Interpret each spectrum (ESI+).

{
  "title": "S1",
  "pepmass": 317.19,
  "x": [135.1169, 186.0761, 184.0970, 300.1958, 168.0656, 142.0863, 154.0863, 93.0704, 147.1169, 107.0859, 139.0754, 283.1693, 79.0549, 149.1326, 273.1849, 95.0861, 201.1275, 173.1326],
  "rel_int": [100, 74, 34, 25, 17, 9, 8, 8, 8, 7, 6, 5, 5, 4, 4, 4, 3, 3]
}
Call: Small ions: 147.1169 C11H15+, 107.0859 C8H11+, 93.0704 C7H9+. It comes off at 38.5 min.

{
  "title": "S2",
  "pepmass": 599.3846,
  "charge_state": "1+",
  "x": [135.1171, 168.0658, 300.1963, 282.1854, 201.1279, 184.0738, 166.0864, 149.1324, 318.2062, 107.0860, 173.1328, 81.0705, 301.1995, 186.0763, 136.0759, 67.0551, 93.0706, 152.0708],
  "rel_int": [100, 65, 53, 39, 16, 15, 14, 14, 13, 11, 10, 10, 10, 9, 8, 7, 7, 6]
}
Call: Possibly a dimer of the ion at 300.1963. Small ions: 173.1328 C13H17+, 107.0860 C8H11+, 93.0706 C7H9+, 81.0705 C6H9+, 67.0551 C5H7+. It comes off at 38.5 min.

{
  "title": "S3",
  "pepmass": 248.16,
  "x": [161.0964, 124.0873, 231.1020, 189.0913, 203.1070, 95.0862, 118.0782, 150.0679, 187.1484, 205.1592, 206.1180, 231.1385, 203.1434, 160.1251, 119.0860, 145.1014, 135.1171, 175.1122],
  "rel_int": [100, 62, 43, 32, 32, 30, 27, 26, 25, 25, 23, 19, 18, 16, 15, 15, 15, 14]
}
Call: Unassigned. It comes off at 38.6 min.

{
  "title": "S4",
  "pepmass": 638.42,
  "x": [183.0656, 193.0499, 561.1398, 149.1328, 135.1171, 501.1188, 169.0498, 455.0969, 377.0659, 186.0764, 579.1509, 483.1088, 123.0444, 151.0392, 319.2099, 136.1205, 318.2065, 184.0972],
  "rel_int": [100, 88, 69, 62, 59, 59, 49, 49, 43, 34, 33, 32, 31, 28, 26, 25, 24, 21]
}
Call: Small ions: 123.0444 C7H7O2+. It comes off at 38.5 min.

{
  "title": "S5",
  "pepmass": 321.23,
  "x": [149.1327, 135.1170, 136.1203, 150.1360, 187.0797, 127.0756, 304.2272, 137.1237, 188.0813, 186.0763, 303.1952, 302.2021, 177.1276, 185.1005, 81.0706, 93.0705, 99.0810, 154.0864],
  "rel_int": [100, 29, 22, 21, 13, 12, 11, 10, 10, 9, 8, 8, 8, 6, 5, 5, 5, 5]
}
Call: Small ions: 99.0810 C6H11O+, 93.0705 C7H9+, 81.0706 C6H9+. It comes off at 38.6 min.

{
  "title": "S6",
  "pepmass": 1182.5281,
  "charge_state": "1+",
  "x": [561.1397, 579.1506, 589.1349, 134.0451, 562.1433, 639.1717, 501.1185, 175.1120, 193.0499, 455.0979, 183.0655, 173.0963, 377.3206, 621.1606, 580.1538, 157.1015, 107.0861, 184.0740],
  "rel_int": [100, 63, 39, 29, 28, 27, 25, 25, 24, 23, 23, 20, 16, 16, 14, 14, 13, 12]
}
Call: Small ions: 157.1015 C12H13+, 107.0861 C8H11+. It comes off at 38.5 min.

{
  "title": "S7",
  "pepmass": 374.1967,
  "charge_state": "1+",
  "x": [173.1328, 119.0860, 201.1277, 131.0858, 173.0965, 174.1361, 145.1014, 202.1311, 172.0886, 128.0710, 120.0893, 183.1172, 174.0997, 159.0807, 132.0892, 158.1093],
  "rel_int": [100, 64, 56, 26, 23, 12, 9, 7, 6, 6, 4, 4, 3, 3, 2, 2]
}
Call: Small ions: 173.1328 C13H17+, 145.1014 C11H13+, 131.0858 C10H11+, 128.0710 C6H10NO2+, 119.0860 C9H11+. It comes off at 38.5 min.

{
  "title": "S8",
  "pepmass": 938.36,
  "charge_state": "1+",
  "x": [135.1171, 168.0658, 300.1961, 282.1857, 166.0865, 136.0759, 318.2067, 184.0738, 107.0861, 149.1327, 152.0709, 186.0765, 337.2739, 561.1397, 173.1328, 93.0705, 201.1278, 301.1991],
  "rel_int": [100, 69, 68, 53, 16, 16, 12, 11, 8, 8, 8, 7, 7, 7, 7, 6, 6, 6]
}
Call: Small ions: 173.1328 C13H17+, 107.0861 C8H11+, 93.0705 C7H9+. It comes off at 38.5 min.

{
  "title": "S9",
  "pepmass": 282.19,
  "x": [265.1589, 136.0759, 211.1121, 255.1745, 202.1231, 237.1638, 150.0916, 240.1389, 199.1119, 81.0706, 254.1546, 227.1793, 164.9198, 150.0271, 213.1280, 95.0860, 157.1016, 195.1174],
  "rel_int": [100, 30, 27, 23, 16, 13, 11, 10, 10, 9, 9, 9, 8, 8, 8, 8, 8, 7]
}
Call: Small ions: 95.0860 C7H11+, 81.0706 C6H9+. It comes off at 38.5 min.

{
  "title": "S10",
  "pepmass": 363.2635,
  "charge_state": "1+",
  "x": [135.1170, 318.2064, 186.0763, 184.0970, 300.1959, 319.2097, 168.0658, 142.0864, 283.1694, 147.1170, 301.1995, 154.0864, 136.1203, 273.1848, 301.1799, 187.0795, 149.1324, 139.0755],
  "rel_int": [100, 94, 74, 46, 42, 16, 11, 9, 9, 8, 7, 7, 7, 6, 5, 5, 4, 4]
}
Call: Small ions: 147.1170 C11H15+. It comes off at 38.5 min.

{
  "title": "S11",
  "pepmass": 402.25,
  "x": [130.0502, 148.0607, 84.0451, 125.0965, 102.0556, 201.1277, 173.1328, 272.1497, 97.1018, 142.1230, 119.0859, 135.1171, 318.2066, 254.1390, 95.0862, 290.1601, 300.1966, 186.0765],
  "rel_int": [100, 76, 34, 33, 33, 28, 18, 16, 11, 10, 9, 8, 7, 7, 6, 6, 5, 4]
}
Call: Small ions: 173.1328 C13H17+, 130.0502 C5H8NO3+, 125.0965 C8H13O+, 119.0859 C9H11+, 102.0556 C4H8NO2+, 97.1018 C7H13+, 95.0862 C7H11+, 84.0451 C4H6NO+. It comes off at 38.5 min.

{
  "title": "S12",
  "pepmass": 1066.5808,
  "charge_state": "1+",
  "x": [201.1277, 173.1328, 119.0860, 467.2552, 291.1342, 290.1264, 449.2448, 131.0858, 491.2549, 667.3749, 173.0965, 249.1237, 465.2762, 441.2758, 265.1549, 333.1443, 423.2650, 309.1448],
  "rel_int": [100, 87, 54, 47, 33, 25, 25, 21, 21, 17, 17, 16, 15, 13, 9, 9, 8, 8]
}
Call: Small ions: 173.1328 C13H17+, 131.0858 C10H11+, 119.0860 C9H11+. It comes off at 38.5 min.

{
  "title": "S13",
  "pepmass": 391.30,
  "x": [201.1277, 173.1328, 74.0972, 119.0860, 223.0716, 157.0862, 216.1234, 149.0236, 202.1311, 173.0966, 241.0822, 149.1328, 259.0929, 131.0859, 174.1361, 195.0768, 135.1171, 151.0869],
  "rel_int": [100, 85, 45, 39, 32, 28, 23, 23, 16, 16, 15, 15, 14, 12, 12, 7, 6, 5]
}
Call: Small ions: 173.1328 C13H17+, 131.0859 C10H11+, 119.0860 C9H11+, 74.0972 C4H12N+. It comes off at 38.5 min.

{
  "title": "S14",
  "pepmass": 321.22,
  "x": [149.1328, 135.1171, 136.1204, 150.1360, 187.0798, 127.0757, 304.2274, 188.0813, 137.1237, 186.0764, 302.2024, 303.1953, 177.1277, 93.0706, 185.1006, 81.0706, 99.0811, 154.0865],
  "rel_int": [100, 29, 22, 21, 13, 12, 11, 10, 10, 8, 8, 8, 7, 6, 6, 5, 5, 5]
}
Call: Small ions: 93.0706 C7H9+, 81.0706 C6H9+. It comes off at 38.6 min.

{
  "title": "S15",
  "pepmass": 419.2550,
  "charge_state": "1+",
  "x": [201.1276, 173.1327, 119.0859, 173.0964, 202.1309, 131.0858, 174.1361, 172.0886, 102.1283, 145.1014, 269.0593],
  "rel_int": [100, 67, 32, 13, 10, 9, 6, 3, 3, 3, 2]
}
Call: Small ions: 173.1327 C13H17+, 131.0858 C10H11+, 119.0859 C9H11+. It comes off at 38.5 min.

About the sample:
Species: Aspergillus aculeatus
Acquired on: Q Exactive
Project: FAC-MS A terreus
